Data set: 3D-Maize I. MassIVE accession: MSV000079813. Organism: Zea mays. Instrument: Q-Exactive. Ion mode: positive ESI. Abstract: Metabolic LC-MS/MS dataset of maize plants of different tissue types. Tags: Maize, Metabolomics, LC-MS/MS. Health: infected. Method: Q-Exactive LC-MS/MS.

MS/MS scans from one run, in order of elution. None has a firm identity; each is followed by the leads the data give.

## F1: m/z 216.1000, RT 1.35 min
101.0611 90
111.0444 171 C6H7O2+
129.0562 89
144.0827 100
155.0702 501 C9H10NNa+•
157.0260 999 C8H6NaO2+ loss of C3H9N
163.0411 89
173.0834 209
194.9438 392
216.0999 166 precursor
Call: Best ion formula, uncertain: C11H15NNaO2+. Another ion of the same compound would help confirm this. (p = 0.89)

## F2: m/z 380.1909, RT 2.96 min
85.0290 941 C4H5O2+
87.0082 380 C3H3O3+
97.0289 337 C5H5O2+
99.0456 204
105.0186 859 C3H5O4+
109.0288 306 C6H5O2+
127.0407 999
145.0493 399 C6H9O4+
231.0536 263
309.1378 187
Call: Ion C16H30NO9+, likely [M+NH4]+ of C16H26O9; structure open. (p = 0.99)

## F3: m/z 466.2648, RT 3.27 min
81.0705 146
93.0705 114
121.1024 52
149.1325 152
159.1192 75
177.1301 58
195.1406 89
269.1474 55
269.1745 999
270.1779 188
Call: Fragments with one fitting formula: 149.1325 C11H17+, 93.0705 C7H9+, 81.0705 C6H9+. No formula scored well. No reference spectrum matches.

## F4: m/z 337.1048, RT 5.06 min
81.0704 404 C6H9+
89.0601 308
91.0548 164 C7H7+
95.0860 408 C7H11+
107.0858 165 C8H11+
109.1013 207 C8H13+
123.1169 149
133.0861 145
321.2652 160
337.1048 999 precursor
Call: Ion C18H18NaO5+, likely [M+Na]+ of C18H18O5; structure open. (p = 0.78)

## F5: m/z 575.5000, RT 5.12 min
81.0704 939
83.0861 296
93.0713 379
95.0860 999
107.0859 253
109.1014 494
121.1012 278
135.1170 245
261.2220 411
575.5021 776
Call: Fragments with one fitting formula: 135.1170 C10H15+, 121.1012 C9H13+, 109.1014 C8H13+, 107.0859 C8H11+, 95.0860 C7H11+, 83.0861 C6H11+, 81.0704 C6H9+. No formula scored well. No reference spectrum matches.

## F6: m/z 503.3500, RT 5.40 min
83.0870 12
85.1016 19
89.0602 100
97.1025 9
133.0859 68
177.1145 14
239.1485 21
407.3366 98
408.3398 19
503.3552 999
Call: Fragments with one fitting formula: 133.0859 C6H13O3+, 89.0602 C4H9O2+, 85.1016 C6H13+. No formula scored well. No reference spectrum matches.

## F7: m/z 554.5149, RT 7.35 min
81.0712 43
83.0868 42
95.0870 43
252.2686 248 C17H34N+
253.2757 45
264.2428 57
264.2686 999 C18H34N+
265.2722 222
282.2790 110 C18H36NO+
518.4907 83
Call: Tentatively the lipid Cer 34:1;O3 (C34H67NO4, [M+H]+). A better scan would help confirm this. (p = 0.66)

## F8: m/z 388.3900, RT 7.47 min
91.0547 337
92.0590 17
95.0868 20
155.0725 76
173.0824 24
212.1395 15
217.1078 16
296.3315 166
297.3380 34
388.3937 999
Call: Fragments with one fitting formula: 173.0824 C9H9N4+, 91.0547 C7H7+. Ranked ion formulas (unconfirmed): C22H50N3O2+ (52% of fragment height). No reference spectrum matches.

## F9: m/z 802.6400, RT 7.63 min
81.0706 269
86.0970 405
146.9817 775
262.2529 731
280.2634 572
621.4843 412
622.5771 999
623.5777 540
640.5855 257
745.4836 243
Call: Losses from the precursor: C6H12O6 to 622.5771. Fragments with one fitting formula: 86.0970 C5H12N+, 81.0706 C6H9+. No formula scored well. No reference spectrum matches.
